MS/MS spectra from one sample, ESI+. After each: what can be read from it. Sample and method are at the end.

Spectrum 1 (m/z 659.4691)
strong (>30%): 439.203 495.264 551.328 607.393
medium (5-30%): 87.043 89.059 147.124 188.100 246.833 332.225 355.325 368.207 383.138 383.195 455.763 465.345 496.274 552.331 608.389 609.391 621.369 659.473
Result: Ion formula probably C34H68NaO10+. Another ion of the same compound would help confirm this. Some main peaks are unassigned, so the spectrum may be mixed. Eluted at 9.6 min.

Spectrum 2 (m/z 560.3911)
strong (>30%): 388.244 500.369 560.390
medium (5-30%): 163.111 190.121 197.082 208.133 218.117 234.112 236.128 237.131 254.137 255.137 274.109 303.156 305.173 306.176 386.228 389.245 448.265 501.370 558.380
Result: Ion C31H55NNaO6+, likely [M+Na]+ of C31H55NO6; structure open. Confidence 0.82. Eluted at 9.7 min.
Peak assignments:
  m/z 163.111 C11H15O+
  m/z 190.121 C12H16NO+
  m/z 197.082 C10H13O4+
  m/z 208.133 C12H18NO2+
  m/z 218.117 C13H16NO2+
  m/z 234.112 C13H16NO3+
  m/z 236.128 C13H18NO3+
  m/z 386.228 C21H33NNaO4+
  m/z 388.244 C21H35NNaO4+
  m/z 448.265 C23H39NNaO6+
  m/z 500.369 C29H51NNaO4+
  m/z 560.390 precursor

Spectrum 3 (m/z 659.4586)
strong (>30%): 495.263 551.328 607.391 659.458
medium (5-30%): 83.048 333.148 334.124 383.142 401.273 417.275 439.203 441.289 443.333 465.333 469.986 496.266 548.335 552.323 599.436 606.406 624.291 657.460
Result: Mass differences fit C2H4O2 to 599.436. Eluted at 9.8 min.

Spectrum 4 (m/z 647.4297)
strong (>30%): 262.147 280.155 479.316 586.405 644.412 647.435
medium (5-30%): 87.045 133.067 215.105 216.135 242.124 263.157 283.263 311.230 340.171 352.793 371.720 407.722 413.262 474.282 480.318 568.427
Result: Fragments with one fitting formula: 87.045 C4H7O2+. Eluted at 9.8 min.

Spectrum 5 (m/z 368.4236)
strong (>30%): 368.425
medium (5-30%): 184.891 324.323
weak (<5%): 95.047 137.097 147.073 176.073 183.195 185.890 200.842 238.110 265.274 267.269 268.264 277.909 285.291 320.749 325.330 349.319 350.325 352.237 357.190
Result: Ion formula probably C25H54N+. This scan alone may not settle the call. Eluted at 9.9 min.

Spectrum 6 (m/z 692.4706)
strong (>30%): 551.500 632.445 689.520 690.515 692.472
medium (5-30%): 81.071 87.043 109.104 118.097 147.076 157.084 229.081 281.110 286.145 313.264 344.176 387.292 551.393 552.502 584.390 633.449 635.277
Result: Mass differences fit C2H4O2 to 632.445. Fragments with one fitting formula: 118.097 C4H12N3O+, 87.043 C4H7O2+. Eluted at 10.0 min.

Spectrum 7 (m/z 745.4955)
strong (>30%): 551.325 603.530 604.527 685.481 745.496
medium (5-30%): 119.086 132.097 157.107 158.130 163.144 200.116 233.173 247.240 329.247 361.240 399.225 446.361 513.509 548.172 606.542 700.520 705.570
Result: Ion formula probably C38H75NaO10P+. Eluted at 10.1 min.
Peak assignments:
  m/z 119.086 C9H11+
  m/z 233.173 C12H25O4+
  m/z 551.325 C25H53NaO9P+
  m/z 603.530 C37H72NaO4+
  m/z 745.496 precursor

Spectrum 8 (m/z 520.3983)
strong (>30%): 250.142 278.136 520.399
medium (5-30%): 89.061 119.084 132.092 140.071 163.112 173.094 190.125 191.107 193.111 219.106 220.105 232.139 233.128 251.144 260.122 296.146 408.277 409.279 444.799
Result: Fragments with one fitting formula: 140.071 C7H10NO2+. Eluted at 10.2 min.

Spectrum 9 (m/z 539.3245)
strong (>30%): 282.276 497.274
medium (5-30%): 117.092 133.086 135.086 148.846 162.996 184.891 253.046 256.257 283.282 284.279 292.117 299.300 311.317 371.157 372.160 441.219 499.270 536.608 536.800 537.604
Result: Ion formula C31H49NaO4P+; adduct and structure open. Another ion of the same compound would help confirm this. Some main peaks are unassigned, so the spectrum may be mixed. Eluted at 10.4 min.

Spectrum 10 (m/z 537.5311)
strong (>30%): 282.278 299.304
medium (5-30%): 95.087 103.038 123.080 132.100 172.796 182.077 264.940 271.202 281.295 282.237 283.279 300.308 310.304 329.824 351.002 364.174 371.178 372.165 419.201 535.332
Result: Ion C34H69N2O2+, likely [M+H]+ of C34H68N2O2; structure open. This scan alone may not settle the call. Confidence 0.73. Eluted at 10.5 min.
Candidates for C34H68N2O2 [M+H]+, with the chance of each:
  N-[2-(hexadecanoylamino)ethyl]hexadecanamide, CCCCCCCCCCCCCCCC(=O)NCCNC(=O)CCCCCCCCCCCCCCC: 0.26
  2-hexyl-N-[2-(2-hexyldecanoylamino)ethyl]decanamide, CCCCCCCCC(CCCCCC)C(=O)NCCNC(=O)C(CCCCCC)CCCCCCCC: 0.04
  none of these: 0.70
Peak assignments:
  m/z 123.080 C8H11O+
  m/z 281.295 C18H37N2+
  m/z 282.278 C18H36NO+
  m/z 299.304 C18H39N2O+

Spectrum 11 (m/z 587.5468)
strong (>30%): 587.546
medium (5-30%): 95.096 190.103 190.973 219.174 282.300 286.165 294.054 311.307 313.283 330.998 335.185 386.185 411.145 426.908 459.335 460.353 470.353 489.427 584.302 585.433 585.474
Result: Ion formula probably C36H72N2NaO2+. Another ion of the same compound would help confirm this. Eluted at 10.5 min.

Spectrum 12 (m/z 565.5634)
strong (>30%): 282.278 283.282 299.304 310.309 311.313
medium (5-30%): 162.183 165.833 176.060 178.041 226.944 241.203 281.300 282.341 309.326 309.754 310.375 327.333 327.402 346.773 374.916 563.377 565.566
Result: [M+H]+ of C36H72N2O2; a weak lead is N-[2-(hexadecanoylamino)ethyl]octadecanamide, CCCCCCCCCCCCCCCCCC(=O)NCCNC(=O)CCCCCCCCCCCCCCC or something close to it. This scan alone may not settle the call. Confidence 0.68. Eluted at 10.5 min.
Candidates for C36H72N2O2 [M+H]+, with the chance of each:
  N-[2-(hexadecanoylamino)ethyl]octadecanamide, CCCCCCCCCCCCCCCCCC(=O)NCCNC(=O)CCCCCCCCCCCCCCC: 0.68
  none of these: 0.32
Peak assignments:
  m/z 282.278 C18H36NO+
  m/z 299.304 C18H39N2O+
  m/z 309.326 C20H41N2+
  m/z 310.309 C20H40NO+
  m/z 565.566 precursor

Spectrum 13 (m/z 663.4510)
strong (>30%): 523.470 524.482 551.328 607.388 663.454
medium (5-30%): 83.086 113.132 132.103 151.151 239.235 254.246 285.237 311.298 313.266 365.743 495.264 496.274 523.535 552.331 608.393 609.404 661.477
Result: Ion formula probably C42H64O4P+. Eluted at 10.5 min.

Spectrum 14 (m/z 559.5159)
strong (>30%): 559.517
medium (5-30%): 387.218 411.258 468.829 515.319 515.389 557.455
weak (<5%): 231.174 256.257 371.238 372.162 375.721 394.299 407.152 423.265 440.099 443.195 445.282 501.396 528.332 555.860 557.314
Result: Ion formula probably C34H68N2NaO2+. Another ion of the same compound would help confirm this. Eluted at 10.6 min.

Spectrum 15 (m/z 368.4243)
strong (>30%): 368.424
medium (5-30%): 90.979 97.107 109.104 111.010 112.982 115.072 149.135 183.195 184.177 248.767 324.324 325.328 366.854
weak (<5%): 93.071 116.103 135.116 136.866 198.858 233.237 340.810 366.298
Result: Ion formula probably C25H54N+. This scan alone may not settle the call. Eluted at 10.7 min.

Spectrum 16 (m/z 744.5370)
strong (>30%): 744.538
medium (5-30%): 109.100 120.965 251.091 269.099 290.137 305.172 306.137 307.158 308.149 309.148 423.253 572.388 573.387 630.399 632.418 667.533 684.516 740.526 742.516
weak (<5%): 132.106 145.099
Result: Mass differences fit C2H4O2 to 684.516. Eluted at 11.3 min.

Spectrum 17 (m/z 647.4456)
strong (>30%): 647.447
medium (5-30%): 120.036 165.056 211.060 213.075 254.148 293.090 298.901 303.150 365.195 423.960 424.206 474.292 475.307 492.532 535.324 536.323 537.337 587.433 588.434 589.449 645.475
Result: Ion formula probably C36H64NaO8+. This scan alone may not settle the call. Eluted at 11.3 min.

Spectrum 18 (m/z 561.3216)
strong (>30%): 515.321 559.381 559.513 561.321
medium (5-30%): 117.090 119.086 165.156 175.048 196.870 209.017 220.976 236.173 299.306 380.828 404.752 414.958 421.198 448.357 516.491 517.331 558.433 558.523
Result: Mass differences fit CO2 to 517.331. Fragments with one fitting formula: 119.086 C9H11+. Eluted at 11.3 min.

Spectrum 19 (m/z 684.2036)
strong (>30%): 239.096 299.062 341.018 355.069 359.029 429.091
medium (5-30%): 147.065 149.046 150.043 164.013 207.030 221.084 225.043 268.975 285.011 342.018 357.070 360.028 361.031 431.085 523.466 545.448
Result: Likely siloxane background ion. This scan alone may not settle the call. Confidence 0.93. Eluted at 11.6 min.

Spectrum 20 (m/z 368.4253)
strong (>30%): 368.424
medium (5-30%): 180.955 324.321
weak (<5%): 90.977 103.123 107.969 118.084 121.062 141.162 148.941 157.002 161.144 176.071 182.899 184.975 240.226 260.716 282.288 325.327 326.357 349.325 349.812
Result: Ion formula probably C25H54N+. Eluted at 12.0 min.

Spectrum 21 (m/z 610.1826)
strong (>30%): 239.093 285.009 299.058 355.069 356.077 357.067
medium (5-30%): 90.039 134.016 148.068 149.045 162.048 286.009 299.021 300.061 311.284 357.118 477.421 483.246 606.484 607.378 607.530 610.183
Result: Likely siloxane background ion. This scan alone may not settle the call. Confidence 0.93. Eluted at 12.7 min.

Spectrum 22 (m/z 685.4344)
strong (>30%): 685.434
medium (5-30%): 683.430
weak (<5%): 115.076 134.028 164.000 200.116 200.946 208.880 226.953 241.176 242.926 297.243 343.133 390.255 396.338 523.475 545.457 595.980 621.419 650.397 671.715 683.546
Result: Ion formula C42H63NaO4P+; adduct and structure open. Another ion of the same compound would help confirm this. Eluted at 13.1 min.

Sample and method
Instrument: maXis
Run type: blank
Project: CF Strains Todd Hewitt Agar
Tags: Cystic fibrosis, bacterial isolates
